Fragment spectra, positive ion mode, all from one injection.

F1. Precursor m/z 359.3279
TOP: [240.233 [C15H30NO+]; 359.326 [C20H43N2O3+ precursor]]
MID: [241.234]
LOW: [183.173]
Result: Likely CCCCCCCCCCCC(=O)NCCC[N+](C)(C)CC(O)CO or a close isomer (C20H43N2O3, [M]+). Retention 4.6 min.
Chance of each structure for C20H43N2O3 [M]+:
- CCCCCCCCCCCC(=O)NCCC[N+](C)(C)CC(O)CO: 0.74
- other: 0.26

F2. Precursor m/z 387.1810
TOP: [105.070 [C8H9+]]
HIGH: [121.065 [C8H9O+]]
MID: [106.074; 387.182]
LOW: [129.053 [C6H9O3+]; 267.122 [C14H19O5+]]
Result: C22H27O6+; most likely C22H26O6 as [M+H]+. No structure assigned. Retention 4.8 min.
Chance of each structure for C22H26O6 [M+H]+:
- Cc1ccc(C2OC3COC(c4ccc(C)cc4)OC3C(C(O)CO)O2)cc1: 0.51
- Cc1ccc(C2OCC(C3OC(c4ccc(C)cc4)OC3C(O)CO)O2)cc1: 0.05
- Cc1ccc(C2OCC(C(O)C(O)C3COC(c4ccc(C)cc4)O3)O2)cc1: 0.04
- other: 0.40

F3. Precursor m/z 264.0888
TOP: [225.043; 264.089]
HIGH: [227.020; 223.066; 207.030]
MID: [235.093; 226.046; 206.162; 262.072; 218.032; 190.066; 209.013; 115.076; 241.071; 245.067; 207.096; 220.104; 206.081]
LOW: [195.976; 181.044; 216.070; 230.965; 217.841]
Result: Likely siloxane background ion. Retention 4.9 min.

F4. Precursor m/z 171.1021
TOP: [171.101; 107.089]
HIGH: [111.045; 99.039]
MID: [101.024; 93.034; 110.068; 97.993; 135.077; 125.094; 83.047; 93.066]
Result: Composition C9H15O3+; not identified further. This scan alone may not settle the call. Retention 4.1 min.

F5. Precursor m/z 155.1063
TOP: [109.101 [C8H13+ (CH2O2 lost)]]
HIGH: [137.094; 155.106 [C9H15O2+ precursor]]
MID: [148.979; 131.972]
Result: C9H15O2+; most likely C9H14O2 as [M+H]+. No structure assigned. Retention 4.4 min.
Chance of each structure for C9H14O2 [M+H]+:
- CC1=C(O)C(=O)CC(C)(C)C1: 0.11
- other: 0.89

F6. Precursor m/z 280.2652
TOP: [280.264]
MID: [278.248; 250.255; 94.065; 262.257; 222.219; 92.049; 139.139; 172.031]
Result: Tentative composition C18H34NO+. This scan alone may not settle the call. Retention 4.9 min.

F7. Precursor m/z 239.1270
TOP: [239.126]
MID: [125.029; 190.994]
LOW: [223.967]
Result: Tentative composition C11H20NaO4+. This ion alone may not settle the call. Retention 4.4 min.

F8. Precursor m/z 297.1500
TOP: [107.049 [C7H7O+]]
HIGH: [133.066 [C9H9O+]]
MID: [121.063; 108.052; 221.156; 220.221; 231.027; 268.955; 177.052; 237.003; 203.136; 295.155; 211.960]
Result: C19H21O3+; most likely C19H20O3 as [M+H]+. No structure assigned. This scan alone may not settle the call. Retention 4.5 min.
Chance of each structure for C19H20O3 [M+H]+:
- Platyphyllenone, O=C(C=CCCc1ccc(O)cc1)CCc1ccc(O)cc1: 0.33
- other: 0.67

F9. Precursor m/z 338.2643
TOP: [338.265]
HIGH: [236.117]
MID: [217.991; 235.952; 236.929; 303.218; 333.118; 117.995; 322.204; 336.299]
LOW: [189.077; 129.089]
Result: Tentative composition C18H37NNaO3+. This ion alone may not settle the call. Retention 4.9 min.

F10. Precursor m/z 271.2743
TOP: [271.276 [C16H35N2O+ precursor]; 240.231 [C15H30NO+ (CH5N lost)]]
MID: [254.247 [C16H32NO+ (NH3 lost)]; 241.236; 127.107; 183.084; 269.204; 237.104; 248.131; 255.174]
LOW: [177.128; 268.802; 232.106; 239.956; 241.281; 242.279; 243.215]
Result: Tentatively putrescine-C12:0, CCCCCCCCCCCC(=O)NCCCCN or a related isomer (C16H34N2O, [M+H]+). This scan alone may not settle the call. Retention 4.7 min.

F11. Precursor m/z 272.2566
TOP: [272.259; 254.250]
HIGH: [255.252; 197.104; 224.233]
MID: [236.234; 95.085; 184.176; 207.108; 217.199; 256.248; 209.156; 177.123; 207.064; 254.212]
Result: Composition C16H34NO2+; not identified further. This scan alone may not settle the call. Retention 5.0 min.

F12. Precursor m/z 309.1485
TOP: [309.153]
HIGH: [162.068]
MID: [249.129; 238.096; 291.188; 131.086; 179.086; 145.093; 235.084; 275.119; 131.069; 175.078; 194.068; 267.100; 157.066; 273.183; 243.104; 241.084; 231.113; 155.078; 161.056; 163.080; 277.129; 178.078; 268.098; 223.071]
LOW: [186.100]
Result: Losses from the precursor: C3H6 to 267.100, C2H4O2 to 249.129. Fragments with one fitting formula: 131.086 C10H11+. Retention 4.9 min.

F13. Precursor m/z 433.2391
TOP: [415.235 [C21H35O8+ (H2O lost)]; 227.128 [C12H19O4+]]
HIGH: [245.140]
MID: [329.209; 228.127; 189.121; 397.223 [C21H33O7+ (2 H2O lost)]; 374.987; 319.153 [C18H23O5+]; 246.143]
LOW: [227.156; 402.353; 416.233]
Result: Tentative composition C21H37O9+. Retention 4.5 min.

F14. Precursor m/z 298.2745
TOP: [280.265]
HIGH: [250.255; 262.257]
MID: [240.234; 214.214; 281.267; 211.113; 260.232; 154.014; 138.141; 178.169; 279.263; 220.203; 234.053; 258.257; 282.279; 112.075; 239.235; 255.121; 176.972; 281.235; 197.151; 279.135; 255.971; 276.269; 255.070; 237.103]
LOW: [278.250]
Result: Formula candidates: C18H36NO2+ 0.90. Top candidate: [M+H]+ of C18H35NO2. Under C18H36NO2+: main product ions: 280.265 C18H34NO+, 240.234 C15H30NO+, 239.235 C16H31O+, 112.075 C6H10NO+. Losses from the precursor: H2O to 280.265. Retention 4.9 min.

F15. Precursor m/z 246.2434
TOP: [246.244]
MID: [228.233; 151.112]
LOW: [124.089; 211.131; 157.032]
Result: Tentative composition C14H32NO2+. Retention 4.1 min.

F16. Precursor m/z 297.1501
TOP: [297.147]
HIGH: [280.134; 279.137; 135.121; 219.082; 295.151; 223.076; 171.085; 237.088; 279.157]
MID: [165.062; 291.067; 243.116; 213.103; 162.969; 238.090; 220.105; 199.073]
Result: Composition C19H21O3+; not identified further. This scan alone may not settle the call. Some main peaks are unassigned, so the spectrum may be mixed. Retention 4.0 min.

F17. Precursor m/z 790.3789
TOP: [387.181 [C22H27O6+]]
HIGH: [404.205 [C22H30NO6+]; 105.069 [C8H9+]; 388.182; 409.161]
MID: [267.121 [C14H19O5+]; 121.065 [C8H9O+]; 405.206; 268.127]
LOW: [106.074]
Result: Tentative composition C44H56NO12+. This ion alone may not settle the call. Retention 4.8 min.

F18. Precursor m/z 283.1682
TOP: [283.171 [C19H23O2+ precursor]; 107.049 [C7H7O+]]
HIGH: [189.123; 147.080 [C10H11O+]; 108.052]
MID: [133.061; 161.095 [C11H13O+]; 275.096; 241.007; 247.242; 264.204; 281.141; 266.113; 223.131]
Result: C19H23O2+; most likely C19H22O2 as [M+H]+. No structure assigned. This scan alone may not settle the call. Retention 4.5 min.

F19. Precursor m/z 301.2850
TOP: [240.232 [C15H30NO+ (C2H7NO lost)]; 301.285 [C17H37N2O2+ precursor]]
MID: [241.235]
Result: Likely lauramidopropyl dimethylamine oxide, CCCCCCCCCCCC(=O)NCCC[N+](C)(C)[O-] or a close isomer (C17H36N2O2, [M+H]+). Retention 4.8 min.
Chance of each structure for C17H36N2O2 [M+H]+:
- lauramidopropyl dimethylamine oxide, CCCCCCCCCCCC(=O)NCCC[N+](C)(C)[O-]: 0.76
- other: 0.24

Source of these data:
Sample origin: Homo sapiens
Mass spectrometer: maXis
Study design: Skin swabs from people with psoriasis and healthy volunteers were sampled at several body sites (leg, arm, back, hand) to map skin molecules. The design compares psoriasis with healthy skin and includes swab blanks, buffer blanks and QC mixes.
Preparation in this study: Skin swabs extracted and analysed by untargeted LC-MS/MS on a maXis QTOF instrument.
Material: skin swab
Clinical group: healthy
Study: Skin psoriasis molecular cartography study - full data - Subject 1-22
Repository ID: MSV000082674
